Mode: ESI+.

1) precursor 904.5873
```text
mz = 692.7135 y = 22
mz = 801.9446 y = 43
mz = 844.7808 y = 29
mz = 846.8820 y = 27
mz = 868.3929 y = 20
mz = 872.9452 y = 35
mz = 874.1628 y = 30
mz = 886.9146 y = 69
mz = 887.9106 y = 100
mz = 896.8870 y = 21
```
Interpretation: Tentative composition C47H87NO13P+. This ion alone may not settle the call. Much of the strong signal is not assigned to this ion. Retention 50.5 min.

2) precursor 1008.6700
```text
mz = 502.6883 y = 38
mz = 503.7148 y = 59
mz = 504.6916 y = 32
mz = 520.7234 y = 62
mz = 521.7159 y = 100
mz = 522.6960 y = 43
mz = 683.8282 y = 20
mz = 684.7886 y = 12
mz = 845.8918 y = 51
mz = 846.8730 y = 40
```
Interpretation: Tentative composition C52H96NO17+. What was isolated is the M+2 isotope of that ion. Retention 50.5 min.

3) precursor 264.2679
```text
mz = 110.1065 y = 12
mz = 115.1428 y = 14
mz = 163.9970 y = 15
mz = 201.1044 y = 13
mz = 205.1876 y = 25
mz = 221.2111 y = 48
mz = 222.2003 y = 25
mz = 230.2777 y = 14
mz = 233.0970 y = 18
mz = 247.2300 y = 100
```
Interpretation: Tentative composition C18H34N+. Much of the strong signal is not assigned to this ion. Retention 50.5 min.

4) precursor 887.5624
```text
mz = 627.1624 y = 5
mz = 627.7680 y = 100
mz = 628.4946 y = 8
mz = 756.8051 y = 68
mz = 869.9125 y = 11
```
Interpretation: Tentative composition C52H80NaO10+. Much of the strong signal is not assigned to this ion. Retention 50.5 min.

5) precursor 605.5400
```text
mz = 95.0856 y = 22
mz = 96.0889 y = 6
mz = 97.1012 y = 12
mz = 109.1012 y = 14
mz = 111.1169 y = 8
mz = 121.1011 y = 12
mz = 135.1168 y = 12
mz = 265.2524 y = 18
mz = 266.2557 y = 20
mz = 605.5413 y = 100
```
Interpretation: Low-mass fragments fit 135.1168 C10H15+, 121.1011 C9H13+, 111.1169 C8H15+, 109.1012 C8H13+, 97.1012 C7H13+, 95.0856 C7H11+. Retention 50.7 min.

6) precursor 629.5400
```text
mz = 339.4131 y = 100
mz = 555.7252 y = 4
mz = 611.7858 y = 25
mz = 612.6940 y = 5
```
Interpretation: Tentative composition C41H71O4+. What was isolated is the M+2 isotope of that ion. Retention 50.7 min.

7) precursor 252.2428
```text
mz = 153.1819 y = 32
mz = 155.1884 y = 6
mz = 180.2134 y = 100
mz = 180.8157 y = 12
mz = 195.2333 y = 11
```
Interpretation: Composition C15H30N3+; not identified further. This scan alone may not settle the call. Much of the strong signal is not assigned to this ion. Retention 50.8 min.

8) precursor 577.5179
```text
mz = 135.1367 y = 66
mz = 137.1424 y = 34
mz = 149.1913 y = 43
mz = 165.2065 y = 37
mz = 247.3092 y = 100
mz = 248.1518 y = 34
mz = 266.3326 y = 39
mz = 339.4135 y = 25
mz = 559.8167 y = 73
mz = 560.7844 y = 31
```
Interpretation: Composition C37H69O4+; not identified further. This scan alone may not settle the call. Retention 50.8 min.

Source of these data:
Sample origin: Homo sapiens
MS platform: LTQ Orbitrap Velos
Preparation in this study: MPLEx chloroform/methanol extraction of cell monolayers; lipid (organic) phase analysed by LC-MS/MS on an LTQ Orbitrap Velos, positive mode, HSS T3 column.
Sample metadata: method: lipidomics LC-MS/MS positive mode, HSS T3 column, LTQ Orbitrap Velos; treatment: icMERS-CoV infection; material: primary human airway epithelial cells; time: 0 h
Title: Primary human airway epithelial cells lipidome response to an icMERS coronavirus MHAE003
